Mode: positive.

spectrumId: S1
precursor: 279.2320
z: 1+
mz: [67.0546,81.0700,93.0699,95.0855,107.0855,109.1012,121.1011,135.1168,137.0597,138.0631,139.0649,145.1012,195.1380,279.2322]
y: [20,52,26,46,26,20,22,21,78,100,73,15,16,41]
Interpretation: Ion formula C18H31O2+; adduct and structure open. Observed at 5.8 min.
Assigned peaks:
  67.0546 C5H7+
  81.0700 C6H9+ loss of C12H22O2
  93.0699 C7H9+ loss of C11H22O2
  95.0855 C7H11+ loss of C11H20O2
  107.0855 C8H11+ loss of C10H20O2
  109.1012 C8H13+ loss of C10H18O2
  121.1011 C9H13+ loss of C9H18O2
  135.1168 C10H15+ loss of C8H16O2
  137.0597 C8H9O2+ loss of C10H22
  145.1012 C11H13+ loss of C7H18O2
  195.1380 C12H19O2+ loss of C6H12
  279.2322 precursor

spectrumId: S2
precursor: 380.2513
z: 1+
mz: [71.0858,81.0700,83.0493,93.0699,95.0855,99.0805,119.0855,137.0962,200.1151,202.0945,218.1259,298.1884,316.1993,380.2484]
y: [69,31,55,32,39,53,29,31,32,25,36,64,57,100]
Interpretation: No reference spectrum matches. No formula scored well. Low-mass fragments fit 137.0962 C9H13O+, 119.0855 C9H11+, 99.0805 C6H11O+, 95.0855 C7H11+, 93.0699 C7H9+, 83.0493 C5H7O+, 81.0700 C6H9+, 71.0858 C5H11+. Observed at 5.9 min.

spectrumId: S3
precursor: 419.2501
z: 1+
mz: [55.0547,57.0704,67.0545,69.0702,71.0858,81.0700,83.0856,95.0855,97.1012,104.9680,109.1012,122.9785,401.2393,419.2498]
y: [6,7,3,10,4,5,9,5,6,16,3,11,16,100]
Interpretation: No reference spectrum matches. No formula scored well. Neutral losses: H2O to 401.2393. Low-mass fragments fit 109.1012 C8H13+, 97.1012 C7H13+, 95.0855 C7H11+, 83.0856 C6H11+, 81.0700 C6H9+, 71.0858 C5H11+, 69.0702 C5H9+, 67.0545 C5H7+, 57.0704 C4H9+, 55.0547 C4H7+. Observed at 5.9 min.

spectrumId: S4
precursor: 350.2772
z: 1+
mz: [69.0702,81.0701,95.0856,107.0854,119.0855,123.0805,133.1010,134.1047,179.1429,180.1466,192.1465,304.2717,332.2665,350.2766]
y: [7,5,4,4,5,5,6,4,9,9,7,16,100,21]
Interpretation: Ion formula C22H37O3+; adduct and structure open. The selected precursor is its M+1 isotope peak. Observed at 6.1 min.

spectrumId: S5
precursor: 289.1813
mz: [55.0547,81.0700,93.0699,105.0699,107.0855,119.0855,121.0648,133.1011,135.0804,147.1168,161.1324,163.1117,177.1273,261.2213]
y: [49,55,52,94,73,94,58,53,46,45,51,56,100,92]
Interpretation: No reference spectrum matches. No formula scored well. Low-mass fragments fit 163.1117 C11H15O+, 161.1324 C12H17+, 147.1168 C11H15+, 135.0804 C9H11O+, 121.0648 C8H9O+, 119.0855 C9H11+, 107.0855 C8H11+, 105.0699 C8H9+, 93.0699 C7H9+, 81.0700 C6H9+, 55.0547 C4H7+. Observed at 6.1 min.

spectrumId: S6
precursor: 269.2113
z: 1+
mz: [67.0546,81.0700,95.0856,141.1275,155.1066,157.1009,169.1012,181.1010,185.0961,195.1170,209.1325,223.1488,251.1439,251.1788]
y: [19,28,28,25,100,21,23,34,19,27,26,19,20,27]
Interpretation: A weak lead: FA 16:2;O, C16H28O3, [M+H]+. Observed at 6.2 min.
Assigned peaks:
  67.0546 C5H7+
  81.0700 C6H9+ loss of C10H20O3
  95.0856 C7H11+ loss of C9H18O3
  141.1275 C9H17O+ loss of C7H12O2
  155.1066 C9H15O2+ loss of C7H14O

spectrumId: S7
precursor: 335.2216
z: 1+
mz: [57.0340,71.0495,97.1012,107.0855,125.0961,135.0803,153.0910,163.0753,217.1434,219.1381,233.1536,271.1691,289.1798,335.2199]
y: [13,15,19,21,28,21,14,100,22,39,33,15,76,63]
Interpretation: Ion formula C20H31O4+; adduct and structure open. This scan alone may not settle the call. Observed at 6.2 min.
Assigned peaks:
  57.0340 C3H5O+
  71.0495 C4H7O+
  97.1012 C7H13+
  107.0855 C8H11+
  125.0961 C8H13O+
  135.0803 C9H11O+
  153.0910 C9H13O2+ loss of C11H18O2
  163.0753 C10H11O2+ loss of C10H20O2
  217.1434 C11H21O4+ loss of C9H10
  219.1381 C14H19O2+ loss of C6H12O2
  233.1536 C15H21O2+ loss of C5H10O2
  271.1691 C18H23O2+ loss of C2H8O2
  289.1798 C18H25O3+ loss of C2H6O
  335.2199 precursor

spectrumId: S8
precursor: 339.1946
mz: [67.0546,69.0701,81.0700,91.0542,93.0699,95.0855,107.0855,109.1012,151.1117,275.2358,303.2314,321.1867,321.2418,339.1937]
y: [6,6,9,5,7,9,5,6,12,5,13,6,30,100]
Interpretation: Likely formula C20H28O3 ([M+Na]+, ion C20H28NaO3+). This scan alone may not settle the call. Observed at 6.2 min.
Assigned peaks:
  67.0546 C5H7+
  69.0701 C5H9+
  81.0700 C6H9+
  91.0542 C7H7+
  93.0699 C7H9+
  95.0855 C7H11+
  107.0855 C8H11+
  109.1012 C8H13+
  151.1117 C10H15O+ loss of C10H13NaO2
  339.1937 precursor
Possible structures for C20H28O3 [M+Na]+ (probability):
  5,6-epoxyretinoate, CC(C=CC12OC1(C)CCCC2(C)C)=CC=CC(C)=CC(=O)O (16%)
  hydroxyretinoate, CC(C=CC1=C(C)C(O)CCC1(C)C)=CC=CC(C)=CC(=O)O (5%)
  other (79%)

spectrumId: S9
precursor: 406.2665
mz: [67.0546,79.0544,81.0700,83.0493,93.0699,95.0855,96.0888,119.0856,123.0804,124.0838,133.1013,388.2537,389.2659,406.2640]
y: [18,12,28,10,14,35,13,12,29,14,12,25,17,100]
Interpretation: Tentative composition C24H37O5+. The selected precursor is its M+1 isotope peak. Observed at 6.4 min.

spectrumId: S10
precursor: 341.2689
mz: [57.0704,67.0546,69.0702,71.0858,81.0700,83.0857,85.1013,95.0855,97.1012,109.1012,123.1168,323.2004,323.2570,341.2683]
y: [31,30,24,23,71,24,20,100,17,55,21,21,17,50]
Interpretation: Ion formula C20H37O4+; adduct and structure open. This scan alone may not settle the call. Observed at 6.4 min.
Assigned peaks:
  57.0704 C4H9+
  67.0546 C5H7+
  69.0702 C5H9+
  71.0858 C5H11+
  81.0700 C6H9+
  83.0857 C6H11+
  85.1013 C6H13+
  95.0855 C7H11+
  97.1012 C7H13+
  109.1012 C8H13+
  123.1168 C9H15+
  323.2570 C20H35O3+ loss of H2O
  341.2683 precursor

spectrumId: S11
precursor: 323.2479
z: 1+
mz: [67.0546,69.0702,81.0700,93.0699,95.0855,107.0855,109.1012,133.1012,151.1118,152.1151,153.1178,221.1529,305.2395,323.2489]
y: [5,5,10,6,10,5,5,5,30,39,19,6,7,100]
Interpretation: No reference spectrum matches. No formula scored well. Low-mass fragments fit 109.1012 C8H13+, 107.0855 C8H11+, 95.0855 C7H11+, 93.0699 C7H9+, 81.0700 C6H9+, 69.0702 C5H9+, 67.0546 C5H7+. Observed at 6.4 min.

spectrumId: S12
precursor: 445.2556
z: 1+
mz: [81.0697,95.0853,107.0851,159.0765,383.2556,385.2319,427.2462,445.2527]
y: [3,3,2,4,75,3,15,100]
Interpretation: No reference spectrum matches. Candidate ion formulas, none certain: C24H38NaO6+ (77% of fragment height); C22H41N2O3S2+ (85% of fragment height). Observed at 6.5 min.

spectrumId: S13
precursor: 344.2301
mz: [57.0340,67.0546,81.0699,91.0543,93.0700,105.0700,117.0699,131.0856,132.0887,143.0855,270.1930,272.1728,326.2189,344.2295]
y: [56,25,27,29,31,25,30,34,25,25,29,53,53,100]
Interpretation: Ion formula C22H31O3+; adduct and structure open. The selected precursor is its M+1 isotope peak. Observed at 6.6 min.

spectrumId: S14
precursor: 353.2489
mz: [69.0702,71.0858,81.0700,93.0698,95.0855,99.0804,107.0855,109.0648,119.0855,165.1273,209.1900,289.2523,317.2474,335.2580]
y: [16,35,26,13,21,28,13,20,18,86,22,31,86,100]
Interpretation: Tentative composition C24H33O2+. This scan alone may not settle the call. Observed at 6.8 min.
Assigned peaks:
  69.0702 C5H9+
  71.0858 C5H11+
  81.0700 C6H9+
  93.0698 C7H9+
  95.0855 C7H11+
  99.0804 C6H11O+
  107.0855 C8H11+
  109.0648 C7H9O+
  119.0855 C9H11+
  165.1273 C11H17O+ loss of C13H16O
  209.1900 C14H25O+ loss of C10H8O

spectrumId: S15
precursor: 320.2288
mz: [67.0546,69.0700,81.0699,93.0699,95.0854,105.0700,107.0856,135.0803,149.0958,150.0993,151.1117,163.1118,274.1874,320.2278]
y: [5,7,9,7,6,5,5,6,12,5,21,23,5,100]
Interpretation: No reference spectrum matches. No formula scored well. Neutral losses: C2H6O to 274.1874. Low-mass fragments fit 107.0856 C8H11+, 105.0700 C8H9+, 95.0854 C7H11+, 93.0699 C7H9+, 81.0699 C6H9+, 69.0700 C5H9+, 67.0546 C5H7+. Observed at 6.8 min.

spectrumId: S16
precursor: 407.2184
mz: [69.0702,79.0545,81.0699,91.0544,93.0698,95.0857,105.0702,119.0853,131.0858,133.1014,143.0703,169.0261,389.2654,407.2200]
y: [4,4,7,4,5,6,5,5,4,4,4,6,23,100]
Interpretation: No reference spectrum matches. No formula scored well. Low-mass fragments fit 143.0703 C7H11O3+, 119.0853 C9H11+, 105.0702 C8H9+, 95.0857 C7H11+, 93.0698 C7H9+, 91.0544 C7H7+, 81.0699 C6H9+, 79.0545 C6H7+, 69.0702 C5H9+. Commonly read as 91.0544 (benzyl or tropylium), though other structures fit. Observed at 6.9 min.

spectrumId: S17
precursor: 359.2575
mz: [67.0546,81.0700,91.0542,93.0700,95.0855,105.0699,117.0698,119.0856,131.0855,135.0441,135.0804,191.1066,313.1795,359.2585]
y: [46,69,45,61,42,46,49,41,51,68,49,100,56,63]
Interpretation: Tentative composition C23H35O3+. This scan alone may not settle the call. Observed at 7.0 min.
Assigned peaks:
  67.0546 C5H7+
  81.0700 C6H9+
  91.0542 C7H7+
  93.0700 C7H9+
  95.0855 C7H11+
  105.0699 C8H9+
  117.0698 C9H9+
  119.0856 C9H11+
  135.0441 C8H7O2+
  135.0804 C9H11O+
  191.1066 C12H15O2+ loss of C11H20O
  359.2585 precursor

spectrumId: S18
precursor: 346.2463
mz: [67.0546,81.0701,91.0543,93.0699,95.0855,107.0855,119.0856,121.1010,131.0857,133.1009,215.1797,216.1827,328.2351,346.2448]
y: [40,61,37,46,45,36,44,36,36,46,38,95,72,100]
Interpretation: Tentative composition C22H33O3+. The selected precursor is its M+1 isotope peak. Observed at 7.0 min.

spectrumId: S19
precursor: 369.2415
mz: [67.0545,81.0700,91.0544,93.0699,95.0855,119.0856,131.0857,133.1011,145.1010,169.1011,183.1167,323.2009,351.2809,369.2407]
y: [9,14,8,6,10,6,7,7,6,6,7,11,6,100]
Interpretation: Tentative composition C22H34NaO3+. This ion alone may not settle the call. Observed at 7.1 min.
Assigned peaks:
  67.0545 C5H7+
  81.0700 C6H9+
  91.0544 C7H7+
  93.0699 C7H9+
  95.0855 C7H11+
  119.0856 C9H11+
  145.1010 C11H13+
  169.1011 C13H13+
  183.1167 C14H15+ loss of C8H19NaO3
  369.2407 precursor

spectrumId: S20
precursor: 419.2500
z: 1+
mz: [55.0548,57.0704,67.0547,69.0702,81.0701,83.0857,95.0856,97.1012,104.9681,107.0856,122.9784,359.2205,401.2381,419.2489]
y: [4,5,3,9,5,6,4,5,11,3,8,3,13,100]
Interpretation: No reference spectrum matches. No formula scored well. Neutral losses: H2O to 401.2381. Low-mass fragments fit 107.0856 C8H11+, 97.1012 C7H13+, 95.0856 C7H11+, 83.0857 C6H11+, 81.0701 C6H9+, 69.0702 C5H9+, 67.0547 C5H7+, 57.0704 C4H9+, 55.0548 C4H7+. Observed at 7.1 min.

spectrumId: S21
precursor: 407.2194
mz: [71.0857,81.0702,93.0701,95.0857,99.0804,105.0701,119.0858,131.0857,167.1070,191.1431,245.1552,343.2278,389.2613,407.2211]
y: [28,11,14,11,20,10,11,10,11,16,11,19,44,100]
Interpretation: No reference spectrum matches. No formula scored well. Low-mass fragments fit 167.1070 C10H15O2+, 119.0858 C9H11+, 105.0701 C8H9+, 99.0804 C6H11O+, 95.0857 C7H11+, 93.0701 C7H9+, 81.0702 C6H9+, 71.0857 C5H11+. Observed at 7.3 min.

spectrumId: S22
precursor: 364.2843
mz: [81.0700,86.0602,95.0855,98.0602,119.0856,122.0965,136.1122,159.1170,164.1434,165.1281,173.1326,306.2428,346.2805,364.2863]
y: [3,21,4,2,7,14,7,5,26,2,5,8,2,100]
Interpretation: Tentative composition C22H38NO3+. Observed at 7.4 min.
Assigned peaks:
  81.0700 C6H9+
  86.0602 C4H8NO+
  95.0855 C7H11+
  98.0602 C5H8NO+
  119.0856 C9H11+
  122.0965 C8H12N+
  136.1122 C9H14N+
  159.1170 C12H15+
  164.1434 C11H18N+
  165.1281 C11H17O+ loss of C11H21NO2
  173.1326 C13H17+ loss of C9H21NO3
  306.2428 C19H32NO2+ loss of C3H6O
  364.2863 precursor

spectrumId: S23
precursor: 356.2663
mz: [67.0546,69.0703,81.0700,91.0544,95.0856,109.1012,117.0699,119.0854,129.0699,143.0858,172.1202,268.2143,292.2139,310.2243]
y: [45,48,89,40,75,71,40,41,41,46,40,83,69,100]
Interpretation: Ion formula C24H35O2+; adduct and structure open. The selected precursor is its M+1 isotope peak. Observed at 7.4 min.

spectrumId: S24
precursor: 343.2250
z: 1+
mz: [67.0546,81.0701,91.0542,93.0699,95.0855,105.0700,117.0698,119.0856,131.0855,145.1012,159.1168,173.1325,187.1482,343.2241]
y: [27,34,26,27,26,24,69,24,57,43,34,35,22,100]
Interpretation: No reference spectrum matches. Candidate ion formulas, none certain: C20H32NaO3+ (96% of fragment height). Low-mass fragments fit 173.1325 C13H17+, 159.1168 C12H15+, 145.1012 C11H13+, 119.0856 C9H11+, 117.0698 C9H9+, 105.0700 C8H9+, 95.0855 C7H11+, 93.0699 C7H9+, 91.0542 C7H7+, 81.0701 C6H9+, 67.0546 C5H7+. Commonly read as 91.0542 (benzyl or tropylium), though other structures fit. Observed at 7.6 min.

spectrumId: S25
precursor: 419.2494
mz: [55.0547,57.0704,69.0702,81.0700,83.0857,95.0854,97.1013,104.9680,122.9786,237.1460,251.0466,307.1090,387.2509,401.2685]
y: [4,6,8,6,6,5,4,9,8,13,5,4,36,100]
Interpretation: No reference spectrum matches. No formula scored well. Low-mass fragments fit 83.0857 C6H11+, 81.0700 C6H9+, 69.0702 C5H9+, 57.0704 C4H9+. Observed at 7.6 min.

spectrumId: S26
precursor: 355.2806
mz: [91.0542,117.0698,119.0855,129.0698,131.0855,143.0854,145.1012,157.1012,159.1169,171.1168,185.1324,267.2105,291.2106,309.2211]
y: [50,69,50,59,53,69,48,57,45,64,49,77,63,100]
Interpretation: Tentative composition C19H40NaO4+. This ion alone may not settle the call. Observed at 7.6 min.

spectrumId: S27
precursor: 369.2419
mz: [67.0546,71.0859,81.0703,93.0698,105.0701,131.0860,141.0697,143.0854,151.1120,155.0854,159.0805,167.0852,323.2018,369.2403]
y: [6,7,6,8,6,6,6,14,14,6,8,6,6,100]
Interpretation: Tentative composition C24H33O3+. Observed at 7.7 min.
Assigned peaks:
  67.0546 C5H7+
  71.0859 C5H11+
  81.0703 C6H9+
  93.0698 C7H9+
  105.0701 C8H9+
  141.0697 C11H9+
  143.0854 C11H11+
  151.1120 C10H15O+
  155.0854 C12H11+
  159.0805 C11H11O+
  167.0852 C13H11+
  369.2403 precursor

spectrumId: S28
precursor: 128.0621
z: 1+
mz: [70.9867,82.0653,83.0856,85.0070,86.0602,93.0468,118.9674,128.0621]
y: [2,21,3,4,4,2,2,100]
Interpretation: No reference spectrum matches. No formula scored well. Observed at 7.7 min.

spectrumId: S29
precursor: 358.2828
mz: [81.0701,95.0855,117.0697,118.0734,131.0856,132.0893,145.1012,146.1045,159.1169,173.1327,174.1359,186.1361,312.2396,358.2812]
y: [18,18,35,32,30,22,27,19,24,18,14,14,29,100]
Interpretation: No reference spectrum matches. No formula scored well. Low-mass fragments fit 145.1012 C11H13+, 117.0697 C9H9+, 95.0855 C7H11+, 81.0701 C6H9+. Observed at 7.7 min.

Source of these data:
Source given for the study: environmental samples
Instrument: Q Exactive
Preparation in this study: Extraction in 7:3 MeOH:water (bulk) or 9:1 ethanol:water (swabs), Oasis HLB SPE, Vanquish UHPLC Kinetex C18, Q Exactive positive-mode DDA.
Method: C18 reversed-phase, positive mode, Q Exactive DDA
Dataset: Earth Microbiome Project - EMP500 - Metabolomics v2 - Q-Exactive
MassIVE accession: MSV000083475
